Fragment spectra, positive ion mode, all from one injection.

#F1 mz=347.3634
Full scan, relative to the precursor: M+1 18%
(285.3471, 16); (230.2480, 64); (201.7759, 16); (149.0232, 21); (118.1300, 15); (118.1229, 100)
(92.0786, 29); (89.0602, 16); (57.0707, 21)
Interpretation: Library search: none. Formula: undetermined. Small ions: 118.1229 C6H16NO+, 89.0602 C4H9O2+. Commonly read as 89.0602 (polyethylene glycol unit), though other structures fit. Elutes at 443 s. Collision energy 30.

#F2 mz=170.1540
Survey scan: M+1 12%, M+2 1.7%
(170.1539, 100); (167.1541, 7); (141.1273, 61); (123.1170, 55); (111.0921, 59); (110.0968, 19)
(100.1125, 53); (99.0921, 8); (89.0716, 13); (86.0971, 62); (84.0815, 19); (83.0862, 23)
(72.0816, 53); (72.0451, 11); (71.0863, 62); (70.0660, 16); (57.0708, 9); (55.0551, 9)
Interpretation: Likely formula C10H19NO ([M+H]+, ion C10H20NO+). (p = 0.84). Elutes at 443 s. Collision energy 30.
Fragment ions: 170.1539: C10H20NO+ (precursor); 141.1273: C9H17O+; 123.1170: C9H15+; 110.0968: C7H12N+; 100.1125: C6H14N+; 86.0971: C5H12N+; 84.0815: C5H10N+; 83.0862: C6H11+; 72.0816: C4H10N+; 72.0451: C3H6NO+; 71.0863: C5H11+; 70.0660: C4H8N+; 57.0708: C4H9+; 55.0551: C4H7+

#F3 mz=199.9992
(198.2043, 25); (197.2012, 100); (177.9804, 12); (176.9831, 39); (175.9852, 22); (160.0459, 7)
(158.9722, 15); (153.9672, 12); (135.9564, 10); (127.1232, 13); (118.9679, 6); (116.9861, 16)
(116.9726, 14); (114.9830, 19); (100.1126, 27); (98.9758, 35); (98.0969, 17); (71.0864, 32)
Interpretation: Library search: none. Formula: undetermined. The spectrum may be mixed. Elutes at 444 s. Collision energy 30.

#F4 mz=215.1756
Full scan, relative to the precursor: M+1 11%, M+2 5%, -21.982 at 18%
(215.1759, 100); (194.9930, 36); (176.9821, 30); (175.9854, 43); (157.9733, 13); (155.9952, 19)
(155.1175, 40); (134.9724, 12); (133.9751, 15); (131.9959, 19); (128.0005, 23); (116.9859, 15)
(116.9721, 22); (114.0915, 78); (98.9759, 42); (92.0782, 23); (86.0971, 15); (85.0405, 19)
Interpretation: Best ion formula, uncertain: C11H23N2O2+. The call may need more than this one scan. Much of the strong signal is not assigned to this ion. Elutes at 444 s. Collision energy 30.

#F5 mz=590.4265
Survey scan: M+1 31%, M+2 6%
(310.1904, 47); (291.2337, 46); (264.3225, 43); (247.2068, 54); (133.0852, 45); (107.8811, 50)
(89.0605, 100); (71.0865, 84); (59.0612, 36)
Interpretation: Tentatively CCCCCCCCCc1ccc(OCCOCCOCCOCCOCCOCCOCCOCCO)cc1 (C31H56O9, [M+NH4]+). (p = 0.52). Elutes at 445 s. Collision energy 30.
Fragment ions: 291.2337: C19H31O2+; 247.2068: C17H27O+; 71.0865: C5H11+
Candidates for C31H56O9 [M+NH4]+, with the chance of each: CCCCCCCCCc1ccc(OCCOCCOCCOCCOCCOCCOCCOCCO)cc1, p=52%; something else, p=48%

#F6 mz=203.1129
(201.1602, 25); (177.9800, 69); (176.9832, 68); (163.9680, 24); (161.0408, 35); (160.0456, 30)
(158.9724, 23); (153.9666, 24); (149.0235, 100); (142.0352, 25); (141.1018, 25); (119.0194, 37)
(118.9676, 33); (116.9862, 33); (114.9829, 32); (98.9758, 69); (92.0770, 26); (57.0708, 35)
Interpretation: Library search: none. Formula: undetermined. The spectrum may be mixed. Elutes at 445 s. Collision energy 30.

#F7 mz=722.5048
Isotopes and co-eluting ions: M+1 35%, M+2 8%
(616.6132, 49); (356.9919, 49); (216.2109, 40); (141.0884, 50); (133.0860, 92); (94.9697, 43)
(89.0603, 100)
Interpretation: Best ion formula, uncertain: C37H72NO12+. Elutes at 445 s. Collision energy 30.

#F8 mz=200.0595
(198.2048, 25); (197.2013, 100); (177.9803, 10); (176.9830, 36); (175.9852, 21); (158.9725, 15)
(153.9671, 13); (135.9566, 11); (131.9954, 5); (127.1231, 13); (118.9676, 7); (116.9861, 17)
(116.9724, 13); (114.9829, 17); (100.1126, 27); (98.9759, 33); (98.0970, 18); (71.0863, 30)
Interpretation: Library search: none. Formula: undetermined. Small ions: 71.0863 C5H11+. The spectrum may be mixed. Elutes at 445 s. Collision energy 30.

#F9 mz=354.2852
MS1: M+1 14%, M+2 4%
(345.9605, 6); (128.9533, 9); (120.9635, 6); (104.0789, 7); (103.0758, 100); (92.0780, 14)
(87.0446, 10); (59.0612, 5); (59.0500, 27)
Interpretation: Likely formula C17H36O6 ([M+NH4]+, ion C17H40NO6+). A better scan would help confirm this. (p = 0.88). Elutes at 446 s. Collision energy 30.
Fragment ions: 103.0758: C5H11O2+; 87.0446: C4H7O2+; 59.0500: C3H7O+
Candidates for C17H36O6 [M+NH4]+, with the chance of each: CCCCOCCOCCOCOCCOCCOCCCC, p=38%; something else, p=62%

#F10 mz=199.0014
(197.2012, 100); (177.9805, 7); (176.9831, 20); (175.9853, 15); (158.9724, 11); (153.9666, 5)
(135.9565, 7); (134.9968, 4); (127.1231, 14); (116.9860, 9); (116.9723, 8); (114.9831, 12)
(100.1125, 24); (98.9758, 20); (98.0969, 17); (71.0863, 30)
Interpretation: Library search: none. Formula: undetermined. The spectrum may be mixed. Elutes at 447 s. Collision energy 30.

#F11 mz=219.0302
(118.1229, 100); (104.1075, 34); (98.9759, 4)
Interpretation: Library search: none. Formula: undetermined. The spectrum may be mixed. Elutes at 447 s. Collision energy 30.

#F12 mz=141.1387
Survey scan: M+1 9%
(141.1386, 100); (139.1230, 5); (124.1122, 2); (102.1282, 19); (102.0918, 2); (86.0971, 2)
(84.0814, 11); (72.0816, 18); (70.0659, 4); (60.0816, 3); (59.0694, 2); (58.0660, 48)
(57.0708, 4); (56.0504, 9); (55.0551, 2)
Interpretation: Likely formula C8H16N2 ([M+H]+, ion C8H17N2+). (p = 0.72). Elutes at 448 s. Collision energy 30.
Fragment ions: 141.1386: C8H17N2+ (precursor); 102.1282: C6H16N+; 86.0971: C5H12N+; 84.0814: C5H10N+; 72.0816: C4H10N+; 70.0659: C4H8N+; 60.0816: C3H10N+; 58.0660: C3H8N+; 57.0708: C4H9+; 56.0504: C3H6N+

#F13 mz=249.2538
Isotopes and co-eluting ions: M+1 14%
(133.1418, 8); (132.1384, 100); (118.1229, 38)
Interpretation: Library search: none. Formula: undetermined. Small ions: 132.1384 C7H18NO+, 118.1229 C6H16NO+. Elutes at 448 s. Collision energy 30.

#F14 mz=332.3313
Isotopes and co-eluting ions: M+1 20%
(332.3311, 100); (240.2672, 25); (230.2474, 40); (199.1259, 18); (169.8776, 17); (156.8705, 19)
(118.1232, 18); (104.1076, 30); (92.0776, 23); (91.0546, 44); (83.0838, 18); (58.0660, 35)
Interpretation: [M]+ of C23H42N; probably Benzyl-dimethyl-tetradecylammonium, CCCCCCCCCCCCCC[N+](C)(C)Cc1ccccc1 or a near isomer. Elutes at 448 s. Collision energy 30.

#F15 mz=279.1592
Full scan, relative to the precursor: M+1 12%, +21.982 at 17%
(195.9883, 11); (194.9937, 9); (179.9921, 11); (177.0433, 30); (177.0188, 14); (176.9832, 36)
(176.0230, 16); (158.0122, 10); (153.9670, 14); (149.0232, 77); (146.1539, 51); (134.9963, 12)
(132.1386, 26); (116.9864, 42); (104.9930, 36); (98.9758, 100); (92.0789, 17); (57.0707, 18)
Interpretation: Ion formula C16H23O4+; adduct and structure open. Much of the strong signal is not assigned to this ion. Elutes at 448 s. Collision energy 30.

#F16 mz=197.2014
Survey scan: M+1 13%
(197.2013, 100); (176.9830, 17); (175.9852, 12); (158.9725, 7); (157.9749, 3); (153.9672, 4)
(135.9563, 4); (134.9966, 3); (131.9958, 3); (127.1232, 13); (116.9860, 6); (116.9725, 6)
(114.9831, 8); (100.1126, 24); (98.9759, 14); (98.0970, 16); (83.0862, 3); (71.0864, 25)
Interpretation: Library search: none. Formula: undetermined. Small ions: 127.1232 C7H15N2+, 100.1126 C6H14N+, 98.0970 C6H12N+, 83.0862 C6H11+, 71.0864 C5H11+. Elutes at 450 s. Collision energy 30.

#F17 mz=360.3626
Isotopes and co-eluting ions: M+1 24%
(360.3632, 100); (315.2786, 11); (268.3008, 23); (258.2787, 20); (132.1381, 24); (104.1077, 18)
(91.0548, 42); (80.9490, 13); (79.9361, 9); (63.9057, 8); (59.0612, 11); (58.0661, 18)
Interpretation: Cetalkonium, CCCCCCCCCCCCCCCC[N+](C)(C)Cc1ccccc1 or a close isomer (C25H46N, [M]+). Elutes at 450 s. Collision energy 30.

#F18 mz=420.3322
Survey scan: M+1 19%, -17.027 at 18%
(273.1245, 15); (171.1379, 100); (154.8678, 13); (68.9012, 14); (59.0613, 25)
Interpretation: Likely formula C22H42O6 ([M+NH4]+, ion C22H46NO6+). A better scan would help confirm this. (p = 0.89). Elutes at 450 s. Collision energy 30.
Fragment ions: 171.1379: C10H19O2+
Candidates for C22H42O6 [M+NH4]+, with the chance of each: Triethylene glycol bis(2-ethylhexanoate), CCCCC(CC)C(=O)OCCOCCOCCOC(=O)C(CC)CCCC, p=27%; 2-[2-(2-octanoyloxyethoxy)ethoxy]ethyl octanoate, CCCCCCCC(=O)OCCOCCOCCOC(=O)CCCCCCC, p=4%; something else, p=69%

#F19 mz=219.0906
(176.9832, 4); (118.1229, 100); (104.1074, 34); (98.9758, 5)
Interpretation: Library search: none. Formula: undetermined. Small ions: 118.1229 C6H16NO+, 104.1074 C5H14NO+. Commonly read as 104.1074 (choline), though other structures fit. The spectrum may be mixed. Elutes at 450 s. Collision energy 30.

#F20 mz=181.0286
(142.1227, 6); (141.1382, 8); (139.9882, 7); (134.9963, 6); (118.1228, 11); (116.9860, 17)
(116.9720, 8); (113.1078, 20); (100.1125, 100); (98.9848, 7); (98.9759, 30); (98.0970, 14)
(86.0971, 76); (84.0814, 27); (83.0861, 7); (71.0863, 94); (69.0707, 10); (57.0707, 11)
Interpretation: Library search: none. Formula: undetermined. Small ions: 69.0707 C5H9+. The spectrum may be mixed. Elutes at 450 s. Collision energy 30.

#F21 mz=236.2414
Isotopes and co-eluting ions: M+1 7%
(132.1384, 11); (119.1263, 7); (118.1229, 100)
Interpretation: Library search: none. Formula: undetermined. Elutes at 452 s. Collision energy 30.

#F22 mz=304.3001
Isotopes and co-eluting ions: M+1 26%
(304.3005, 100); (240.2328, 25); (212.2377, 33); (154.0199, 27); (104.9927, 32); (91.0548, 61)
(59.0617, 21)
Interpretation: Tentatively Benzododecinium, CCCCCCCCCCCC[N+](C)(C)Cc1ccccc1 or a related isomer (C21H38N, [M]+). Elutes at 452 s. Collision energy 30.

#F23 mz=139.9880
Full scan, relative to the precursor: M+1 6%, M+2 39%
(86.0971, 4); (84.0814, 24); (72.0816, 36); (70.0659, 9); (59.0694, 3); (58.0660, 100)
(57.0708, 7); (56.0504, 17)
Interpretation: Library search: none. Formula: undetermined. Elutes at 452 s. Collision energy 30.

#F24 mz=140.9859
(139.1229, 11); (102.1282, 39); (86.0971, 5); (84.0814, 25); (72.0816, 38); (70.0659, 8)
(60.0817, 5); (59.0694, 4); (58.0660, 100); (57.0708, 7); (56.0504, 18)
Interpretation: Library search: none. Formula: undetermined. The spectrum may be mixed. Elutes at 452 s. Collision energy 30.

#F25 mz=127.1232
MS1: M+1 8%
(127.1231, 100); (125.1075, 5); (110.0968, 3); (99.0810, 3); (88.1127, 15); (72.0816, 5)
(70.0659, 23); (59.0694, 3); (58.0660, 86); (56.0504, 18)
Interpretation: Likely formula C7H14N2 ([M+H]+, ion C7H15N2+). (p = 0.71). Elutes at 453 s. Collision energy 30.
Fragment ions: 127.1231: C7H15N2+ (precursor); 88.1127: C5H14N+; 72.0816: C4H10N+; 70.0659: C4H8N+; 58.0660: C3H8N+; 56.0504: C3H6N+

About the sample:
Organism or sample type: Homo sapiens
MS platform: Thermo Q Exactive Orbitrap
Study design: Untargeted lipidomics of three human cell types (THP1, K562 and mobilized peripheral blood CD34+ cells) at baseline, focusing on phospholipids relevant to endosomal antiviral immunity. The design compares cell types, each with three replicates, in both ionisation polarities.
Run details: genotype: IFITM3 overexpression; material: cultured cells; strain: THP1; chromatography: Reversed phase; ACQUITY UPLC HSS T3 (150 x 2.1mm,1.8um); group: THP1 Oe-IFITM3
Data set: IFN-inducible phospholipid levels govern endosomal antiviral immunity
